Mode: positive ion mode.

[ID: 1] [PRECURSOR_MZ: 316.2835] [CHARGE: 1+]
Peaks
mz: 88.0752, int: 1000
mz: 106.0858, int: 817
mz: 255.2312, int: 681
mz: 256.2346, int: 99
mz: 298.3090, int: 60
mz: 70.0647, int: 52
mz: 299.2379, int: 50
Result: [M+H]+ of C18H37NO3; probably N,N-bis(2-hydroxyethyl)tetradecanamide, CCCCCCCCCCCCCC(=O)N(CCO)CCO or a near isomer. Class: Fatty Acyls. It comes off at 530 s.
Assigned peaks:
255.2312: C16H31O2+ (C2H7NO lost)
106.0858: C4H12NO2+
88.0752: C4H10NO+
70.0647: C4H8N+
Ranked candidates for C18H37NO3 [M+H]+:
N,N-bis(2-hydroxyethyl)tetradecanamide, CCCCCCCCCCCCCC(=O)N(CCO)CCO (0.73)
none of these (0.27)

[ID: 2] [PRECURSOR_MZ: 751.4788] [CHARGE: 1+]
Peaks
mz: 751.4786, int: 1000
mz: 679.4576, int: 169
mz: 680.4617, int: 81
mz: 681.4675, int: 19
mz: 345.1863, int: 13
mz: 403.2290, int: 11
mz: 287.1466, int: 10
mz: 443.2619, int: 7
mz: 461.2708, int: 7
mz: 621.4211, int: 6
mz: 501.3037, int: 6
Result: Best ion formula, uncertain: C44H68N2O6P+. A better scan would help confirm this. It comes off at 539 s.
Assigned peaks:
751.4786: C44H68N2O6P+ (precursor)
679.4576: C41H64N2O4P+ (C3H4O2 lost)

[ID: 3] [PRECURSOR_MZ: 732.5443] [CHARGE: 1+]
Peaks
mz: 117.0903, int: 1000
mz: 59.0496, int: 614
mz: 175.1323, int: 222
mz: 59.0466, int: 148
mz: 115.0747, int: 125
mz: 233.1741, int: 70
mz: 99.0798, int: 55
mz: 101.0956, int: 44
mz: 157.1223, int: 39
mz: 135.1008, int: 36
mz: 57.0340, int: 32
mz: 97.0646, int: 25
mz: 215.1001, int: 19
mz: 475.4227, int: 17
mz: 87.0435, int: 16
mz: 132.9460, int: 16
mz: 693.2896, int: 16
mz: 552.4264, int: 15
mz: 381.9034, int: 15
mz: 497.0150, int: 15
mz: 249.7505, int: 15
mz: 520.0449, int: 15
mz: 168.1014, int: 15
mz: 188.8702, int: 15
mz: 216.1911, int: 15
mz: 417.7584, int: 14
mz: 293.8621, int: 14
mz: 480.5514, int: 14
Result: Likely PPG (12), CC(O)COC(C)COC(C)COC(C)COC(C)COC(C)COC(C)COC(C)COC(C)COC(C)COC(C)COC(C)CO (C36H74O13, [M+NH4]+). Class: Organooxygen compounds. It comes off at 542 s.
Assigned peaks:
233.1741: C12H25O4+
175.1323: C9H19O3+
117.0903: C6H13O2+
115.0747: C6H11O2+
101.0956: C6H13O+
99.0798: C6H11O+
59.0496: C3H7O+
Ranked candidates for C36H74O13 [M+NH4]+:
PPG (12), CC(O)COC(C)COC(C)COC(C)COC(C)COC(C)COC(C)COC(C)COC(C)COC(C)COC(C)COC(C)CO (0.87)
none of these (0.13)

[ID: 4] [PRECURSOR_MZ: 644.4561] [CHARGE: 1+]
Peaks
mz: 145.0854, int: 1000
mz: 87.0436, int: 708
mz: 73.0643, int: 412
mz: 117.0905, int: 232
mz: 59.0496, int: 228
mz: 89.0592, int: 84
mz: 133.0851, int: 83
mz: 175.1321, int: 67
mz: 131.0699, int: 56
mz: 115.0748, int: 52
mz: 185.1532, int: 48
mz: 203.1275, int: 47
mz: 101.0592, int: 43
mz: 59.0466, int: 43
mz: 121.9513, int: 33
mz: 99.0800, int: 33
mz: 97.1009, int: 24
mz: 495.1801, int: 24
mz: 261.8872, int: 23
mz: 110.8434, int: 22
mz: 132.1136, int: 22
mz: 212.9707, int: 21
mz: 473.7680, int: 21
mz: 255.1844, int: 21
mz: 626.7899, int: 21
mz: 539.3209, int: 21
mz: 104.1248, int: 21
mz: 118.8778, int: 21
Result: C31H66NO12+; most likely C31H62O12 as [M+NH4]+. No structure assigned. It comes off at 547 s.
Assigned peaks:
203.1275: C10H19O4+
185.1532: C11H21O2+
175.1321: C9H19O3+
145.0854: C7H13O3+
133.0851: C6H13O3+
131.0699: C6H11O3+
117.0905: C6H13O2+
115.0748: C6H11O2+
101.0592: C5H9O2+
89.0592: C4H9O2+
87.0436: C4H7O2+
73.0643: C4H9O+
59.0496: C3H7O+

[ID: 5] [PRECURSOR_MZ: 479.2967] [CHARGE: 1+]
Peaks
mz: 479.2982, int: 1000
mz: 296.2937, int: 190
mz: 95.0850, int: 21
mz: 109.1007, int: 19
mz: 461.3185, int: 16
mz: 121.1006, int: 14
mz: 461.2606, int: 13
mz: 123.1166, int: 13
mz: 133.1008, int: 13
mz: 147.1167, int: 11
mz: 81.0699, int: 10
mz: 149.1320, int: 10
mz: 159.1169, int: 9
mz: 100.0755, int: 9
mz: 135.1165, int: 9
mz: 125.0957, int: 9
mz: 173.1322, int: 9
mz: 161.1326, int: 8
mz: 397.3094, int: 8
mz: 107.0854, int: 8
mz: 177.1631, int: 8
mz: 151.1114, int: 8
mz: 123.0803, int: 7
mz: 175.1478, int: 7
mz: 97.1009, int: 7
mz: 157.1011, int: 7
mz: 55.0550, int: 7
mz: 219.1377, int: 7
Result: Best ion formula, uncertain: C25H44NaO7+. The call may need more than this one scan. It comes off at 549 s.

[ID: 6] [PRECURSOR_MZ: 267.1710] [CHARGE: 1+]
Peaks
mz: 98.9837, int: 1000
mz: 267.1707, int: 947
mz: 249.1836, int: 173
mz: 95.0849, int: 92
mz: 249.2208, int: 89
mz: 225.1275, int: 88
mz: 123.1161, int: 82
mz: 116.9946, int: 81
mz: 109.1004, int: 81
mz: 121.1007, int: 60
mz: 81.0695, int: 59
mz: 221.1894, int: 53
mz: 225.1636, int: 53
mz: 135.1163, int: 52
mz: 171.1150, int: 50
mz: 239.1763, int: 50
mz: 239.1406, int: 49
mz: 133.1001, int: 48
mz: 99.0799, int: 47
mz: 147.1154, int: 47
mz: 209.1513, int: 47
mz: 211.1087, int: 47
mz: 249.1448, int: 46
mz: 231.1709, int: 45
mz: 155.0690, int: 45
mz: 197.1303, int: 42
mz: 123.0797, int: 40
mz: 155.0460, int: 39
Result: Tentatively Tributyl phosphate, CCCCOP(=O)(OCCCC)OCCCC (C12H27O4P, [M+H]+). Class: Organic phosphoric acids and derivatives. It comes off at 554 s.
Assigned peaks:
267.1707: C12H28O4P+ (precursor)
239.1763: C11H28O3P+ (CO lost)
239.1406: C10H24O4P+ (C2H4 lost)
211.1087: C8H20O4P+ (C4H8 lost)
147.1154: C11H15+
135.1163: C10H15+
133.1001: C10H13+
123.1161: C9H15+
121.1007: C9H13+
109.1004: C8H13+
99.0799: C6H11O+
98.9837: H4O4P+
95.0849: C7H11+
81.0695: C6H9+
Ranked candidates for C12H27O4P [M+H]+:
Tributyl phosphate, CCCCOP(=O)(OCCCC)OCCCC (0.58)
none of these (0.42)

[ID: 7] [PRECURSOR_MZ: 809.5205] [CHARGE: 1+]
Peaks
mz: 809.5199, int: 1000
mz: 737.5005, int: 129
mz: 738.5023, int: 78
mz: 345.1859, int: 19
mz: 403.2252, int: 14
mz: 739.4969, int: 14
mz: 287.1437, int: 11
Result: C39H78NaO15+; most likely C39H78O15 as [M+Na]+. No structure assigned. Another ion of the same compound would help confirm this. It comes off at 555 s.
Assigned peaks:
809.5199: C39H78NaO15+ (precursor)
403.2252: C27H31O3+
345.1859: C15H30NaO7+

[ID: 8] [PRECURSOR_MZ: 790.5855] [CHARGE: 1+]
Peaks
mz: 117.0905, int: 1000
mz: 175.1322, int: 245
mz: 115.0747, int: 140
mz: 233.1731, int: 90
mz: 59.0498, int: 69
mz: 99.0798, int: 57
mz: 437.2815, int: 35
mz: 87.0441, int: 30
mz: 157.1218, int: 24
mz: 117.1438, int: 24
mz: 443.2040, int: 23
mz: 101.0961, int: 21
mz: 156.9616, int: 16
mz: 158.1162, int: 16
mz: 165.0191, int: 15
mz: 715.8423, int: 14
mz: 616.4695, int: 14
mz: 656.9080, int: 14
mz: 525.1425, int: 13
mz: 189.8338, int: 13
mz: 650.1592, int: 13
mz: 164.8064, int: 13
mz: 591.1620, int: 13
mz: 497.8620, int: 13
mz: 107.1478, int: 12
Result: Likely CC(O)COC(C)COC(C)COC(C)COC(C)COC(C)COC(C)COC(C)COC(C)COC(C)COC(C)COC(C)COC(C)CO (C39H80O14, [M+NH4]+). Class: Organooxygen compounds. It comes off at 559 s.
Assigned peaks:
233.1731: C12H25O4+
175.1322: C9H19O3+
117.0905: C6H13O2+
115.0747: C6H11O2+
99.0798: C6H11O+
59.0498: C3H7O+
Ranked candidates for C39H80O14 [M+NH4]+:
CC(O)COC(C)COC(C)COC(C)COC(C)COC(C)COC(C)COC(C)COC(C)COC(C)COC(C)COC(C)COC(C)CO (0.74)
none of these (0.26)

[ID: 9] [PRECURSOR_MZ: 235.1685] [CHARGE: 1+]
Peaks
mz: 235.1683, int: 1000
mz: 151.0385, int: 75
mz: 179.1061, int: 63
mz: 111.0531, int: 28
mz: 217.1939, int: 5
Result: Best ion formula, uncertain: C15H23O2+. It comes off at 562 s.

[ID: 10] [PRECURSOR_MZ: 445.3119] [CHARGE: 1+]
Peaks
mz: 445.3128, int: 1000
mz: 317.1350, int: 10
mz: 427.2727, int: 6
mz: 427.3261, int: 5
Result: Composition C22H46NaO7+; not identified further. Another ion of the same compound would help confirm this. It comes off at 569 s.

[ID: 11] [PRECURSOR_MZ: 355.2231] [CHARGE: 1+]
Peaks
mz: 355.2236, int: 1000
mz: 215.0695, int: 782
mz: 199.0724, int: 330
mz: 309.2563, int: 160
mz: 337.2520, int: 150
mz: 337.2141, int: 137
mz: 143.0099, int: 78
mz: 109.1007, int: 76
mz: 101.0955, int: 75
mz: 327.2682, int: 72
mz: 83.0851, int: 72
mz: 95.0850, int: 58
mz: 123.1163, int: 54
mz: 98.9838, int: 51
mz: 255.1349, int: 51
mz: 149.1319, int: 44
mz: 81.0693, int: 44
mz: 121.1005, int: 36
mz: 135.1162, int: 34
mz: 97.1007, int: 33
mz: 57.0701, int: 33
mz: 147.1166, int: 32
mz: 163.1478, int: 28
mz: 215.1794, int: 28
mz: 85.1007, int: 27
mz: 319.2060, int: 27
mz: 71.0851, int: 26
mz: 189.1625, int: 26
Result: Best ion formula, uncertain: C16H36O6P+. A better scan would help confirm this. It comes off at 569 s.

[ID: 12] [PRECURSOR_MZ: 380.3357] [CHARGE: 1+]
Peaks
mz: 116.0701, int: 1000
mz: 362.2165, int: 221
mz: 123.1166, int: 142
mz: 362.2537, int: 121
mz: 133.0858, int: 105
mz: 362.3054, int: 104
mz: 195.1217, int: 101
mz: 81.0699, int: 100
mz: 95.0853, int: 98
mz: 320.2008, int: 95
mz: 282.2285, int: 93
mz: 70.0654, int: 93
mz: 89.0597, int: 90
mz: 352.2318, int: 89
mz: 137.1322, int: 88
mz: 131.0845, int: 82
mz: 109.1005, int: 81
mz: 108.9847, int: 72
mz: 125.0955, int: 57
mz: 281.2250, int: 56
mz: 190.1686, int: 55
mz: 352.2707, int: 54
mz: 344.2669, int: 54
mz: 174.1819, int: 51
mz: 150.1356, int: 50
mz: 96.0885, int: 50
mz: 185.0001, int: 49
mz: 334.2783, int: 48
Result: Best ion formula, uncertain: C20H46NO5+. A better scan would help confirm this. It comes off at 579 s.
Assigned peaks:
195.1217: C8H19O5+
137.1322: C10H17+
131.0845: C10H11+
125.0955: C8H13O+
123.1166: C9H15+
109.1005: C8H13+
95.0853: C7H11+
81.0699: C6H9+

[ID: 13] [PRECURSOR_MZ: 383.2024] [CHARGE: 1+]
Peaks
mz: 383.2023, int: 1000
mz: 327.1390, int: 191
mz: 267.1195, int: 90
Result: Likely Tributyl citrate, CCCCOC(=O)CC(O)(CC(=O)OCCCC)C(=O)OCCCC (C18H32O7, [M+Na]+). Class: Carboxylic acids and derivatives. A better scan would help confirm this. It comes off at 581 s.
Assigned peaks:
383.2023: C18H32NaO7+ (precursor)
327.1390: C14H24NaO7+ (C4H8 lost)
267.1195: C12H20NaO5+
Ranked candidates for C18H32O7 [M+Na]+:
Tributyl citrate, CCCCOC(=O)CC(O)(CC(=O)OCCCC)C(=O)OCCCC (0.80)
tris(2-methylpropyl) 2-hydroxypropane-1,2,3-tricarboxylate, CC(C)COC(=O)CC(O)(CC(=O)OCC(C)C)C(=O)OCC(C)C (0.05)
none of these (0.15)

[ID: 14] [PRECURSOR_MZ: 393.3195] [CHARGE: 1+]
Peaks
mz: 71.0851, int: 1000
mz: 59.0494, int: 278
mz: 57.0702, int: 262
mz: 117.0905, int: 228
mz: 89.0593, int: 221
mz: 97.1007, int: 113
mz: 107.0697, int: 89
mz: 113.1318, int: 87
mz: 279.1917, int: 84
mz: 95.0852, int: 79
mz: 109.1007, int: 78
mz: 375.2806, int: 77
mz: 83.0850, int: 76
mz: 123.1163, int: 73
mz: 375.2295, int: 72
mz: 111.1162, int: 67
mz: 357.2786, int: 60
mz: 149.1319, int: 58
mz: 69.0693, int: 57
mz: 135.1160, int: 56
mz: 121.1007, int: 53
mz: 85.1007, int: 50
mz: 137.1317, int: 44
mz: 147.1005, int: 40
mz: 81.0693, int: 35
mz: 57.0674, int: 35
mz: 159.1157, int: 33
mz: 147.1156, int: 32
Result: C21H45O6+; most likely C21H44O6 as [M+H]+. No structure assigned. It comes off at 585 s.
Assigned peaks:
149.1319: C11H17+
137.1317: C10H17+
135.1160: C10H15+
123.1163: C9H15+
121.1007: C9H13+
117.0905: C6H13O2+
113.1318: C8H17+
111.1162: C8H15+
109.1007: C8H13+
107.0697: C4H11O3+
97.1007: C7H13+
95.0852: C7H11+
85.1007: C6H13+
83.0850: C6H11+
71.0851: C5H11+
69.0693: C5H9+
59.0494: C3H7O+
57.0702: C4H9+

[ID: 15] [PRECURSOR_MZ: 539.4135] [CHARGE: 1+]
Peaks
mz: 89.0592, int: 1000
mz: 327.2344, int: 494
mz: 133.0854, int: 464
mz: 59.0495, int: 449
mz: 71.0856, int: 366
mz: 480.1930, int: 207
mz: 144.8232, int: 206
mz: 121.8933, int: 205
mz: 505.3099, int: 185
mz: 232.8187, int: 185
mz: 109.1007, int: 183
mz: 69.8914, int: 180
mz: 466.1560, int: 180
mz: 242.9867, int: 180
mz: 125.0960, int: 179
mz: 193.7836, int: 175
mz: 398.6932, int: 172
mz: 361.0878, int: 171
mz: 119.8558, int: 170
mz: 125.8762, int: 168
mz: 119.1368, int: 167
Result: Tentatively Octaethylene glycol monododecyl ether, CCCCCCCCCCCCOCCOCCOCCOCCOCCOCCOCCOCCO or a related isomer (C28H58O9, [M+H]+). It comes off at 590 s.

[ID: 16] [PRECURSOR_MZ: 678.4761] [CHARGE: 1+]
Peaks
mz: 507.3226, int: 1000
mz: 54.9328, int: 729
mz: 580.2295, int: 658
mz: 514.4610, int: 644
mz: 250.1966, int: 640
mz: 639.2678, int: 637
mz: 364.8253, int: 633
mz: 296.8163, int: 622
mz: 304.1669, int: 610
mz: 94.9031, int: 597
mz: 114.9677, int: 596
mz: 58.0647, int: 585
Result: Best ion formula, uncertain: C35H68NO11+. A better scan would help confirm this. It comes off at 592 s.

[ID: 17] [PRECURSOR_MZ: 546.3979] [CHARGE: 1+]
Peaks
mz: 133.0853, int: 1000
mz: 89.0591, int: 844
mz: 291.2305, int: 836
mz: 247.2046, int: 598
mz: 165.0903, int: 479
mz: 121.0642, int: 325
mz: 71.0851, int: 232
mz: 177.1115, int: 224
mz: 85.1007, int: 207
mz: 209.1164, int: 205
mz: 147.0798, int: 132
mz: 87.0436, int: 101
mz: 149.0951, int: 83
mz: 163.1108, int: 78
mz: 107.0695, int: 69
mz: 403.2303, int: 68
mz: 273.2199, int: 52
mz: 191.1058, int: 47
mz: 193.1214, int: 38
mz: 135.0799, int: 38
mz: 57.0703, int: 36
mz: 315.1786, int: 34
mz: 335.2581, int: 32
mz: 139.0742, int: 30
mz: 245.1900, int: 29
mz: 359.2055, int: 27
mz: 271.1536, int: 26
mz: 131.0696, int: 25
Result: Tentatively CCCCCCCCCc1ccc(OCCOCCOCCOCCOCCOCCOCCO)cc1 or a related isomer (C29H52O8, [M+NH4]+). Class: Benzene and substituted derivatives. It comes off at 595 s.
Assigned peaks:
403.2303: C20H35O8+
291.2305: C19H31O2+
273.2199: C19H29O+
247.2046: C17H27O+
209.1164: C12H17O3+
191.1058: C12H15O2+
165.0903: C10H13O2+
163.1108: C11H15O+
149.0951: C10H13O+
147.0798: C10H11O+
121.0642: C8H9O+
107.0695: C4H11O3+
87.0436: C4H7O2+
85.1007: C6H13+
71.0851: C5H11+
Ranked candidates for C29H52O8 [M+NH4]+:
CCCCCCCCCc1ccc(OCCOCCOCCOCCOCCOCCOCCO)cc1 (0.22)
CCCCCCC(C)(C)c1ccc(OCCOCCOCCOCCOCCOCCOCCO)cc1 (0.18)
none of these (0.60)

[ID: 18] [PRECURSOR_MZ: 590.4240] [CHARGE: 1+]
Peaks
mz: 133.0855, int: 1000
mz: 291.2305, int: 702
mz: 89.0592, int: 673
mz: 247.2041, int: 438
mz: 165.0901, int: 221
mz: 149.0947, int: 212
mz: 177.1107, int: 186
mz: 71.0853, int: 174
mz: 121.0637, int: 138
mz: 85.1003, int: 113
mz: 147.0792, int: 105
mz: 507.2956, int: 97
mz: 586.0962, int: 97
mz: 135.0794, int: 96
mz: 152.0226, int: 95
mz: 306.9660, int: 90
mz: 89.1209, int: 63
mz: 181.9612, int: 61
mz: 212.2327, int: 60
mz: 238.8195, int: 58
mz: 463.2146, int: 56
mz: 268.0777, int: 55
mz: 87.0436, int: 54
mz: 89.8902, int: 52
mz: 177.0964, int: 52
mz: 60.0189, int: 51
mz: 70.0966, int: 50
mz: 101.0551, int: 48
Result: Tentatively CCCCCCCCCc1ccc(OCCOCCOCCOCCOCCOCCOCCOCCO)cc1 or a related isomer (C31H56O9, [M+NH4]+). Class: Phenol ethers. It comes off at 595 s.
Assigned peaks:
291.2305: C19H31O2+
247.2041: C17H27O+
165.0901: C10H13O2+
149.0947: C10H13O+
147.0792: C10H11O+
135.0794: C9H11O+
121.0637: C8H9O+
87.0436: C4H7O2+
85.1003: C6H13+
71.0853: C5H11+
Ranked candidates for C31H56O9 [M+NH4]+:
CCCCCCCCCc1ccc(OCCOCCOCCOCCOCCOCCOCCOCCO)cc1 (0.30)
CCCCCCC(C)(C)c1ccc(OCCOCCOCCOCCOCCOCCOCCOCCO)cc1 (0.20)
none of these (0.50)

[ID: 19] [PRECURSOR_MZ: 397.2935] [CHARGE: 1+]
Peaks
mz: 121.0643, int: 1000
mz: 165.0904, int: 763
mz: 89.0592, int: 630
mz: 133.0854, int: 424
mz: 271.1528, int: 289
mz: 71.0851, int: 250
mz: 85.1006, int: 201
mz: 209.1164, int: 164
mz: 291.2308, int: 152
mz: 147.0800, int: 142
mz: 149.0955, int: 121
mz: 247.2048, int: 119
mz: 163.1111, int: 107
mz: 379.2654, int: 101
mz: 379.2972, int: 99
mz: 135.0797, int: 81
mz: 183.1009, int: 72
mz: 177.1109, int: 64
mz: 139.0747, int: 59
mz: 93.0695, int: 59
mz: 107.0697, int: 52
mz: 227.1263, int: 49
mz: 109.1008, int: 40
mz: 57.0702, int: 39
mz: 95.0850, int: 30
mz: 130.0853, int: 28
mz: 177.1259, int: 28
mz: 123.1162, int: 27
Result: Tentatively nonoxynol 4, CCCCCCCCCc1ccc(OCCOCCOCCOCCO)cc1 or a related isomer (C23H40O5, [M+H]+). It comes off at 598 s.
Assigned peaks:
291.2308: C19H31O2+
271.1528: C14H23O5+
247.2048: C17H27O+
227.1263: C12H19O4+
209.1164: C12H17O3+
183.1009: C10H15O3+
165.0904: C10H13O2+
163.1111: C11H15O+
149.0955: C10H13O+
147.0800: C10H11O+
139.0747: C8H11O2+
135.0797: C9H11O+
121.0643: C8H9O+
107.0697: C4H11O3+
93.0695: C7H9+
85.1006: C6H13+
71.0851: C5H11+
Ranked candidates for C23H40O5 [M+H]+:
CCCCCCC(C)(C)c1ccc(OCCOCCOCCOCCO)cc1 (0.17)
nonoxynol 4, CCCCCCCCCc1ccc(OCCOCCOCCOCCO)cc1 (0.15)
none of these (0.68)

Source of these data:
Source given for the study: environmental samples
MS platform: LTQ Orbitrap Elite
This injection: material: sea spray aerosol on filter
Project: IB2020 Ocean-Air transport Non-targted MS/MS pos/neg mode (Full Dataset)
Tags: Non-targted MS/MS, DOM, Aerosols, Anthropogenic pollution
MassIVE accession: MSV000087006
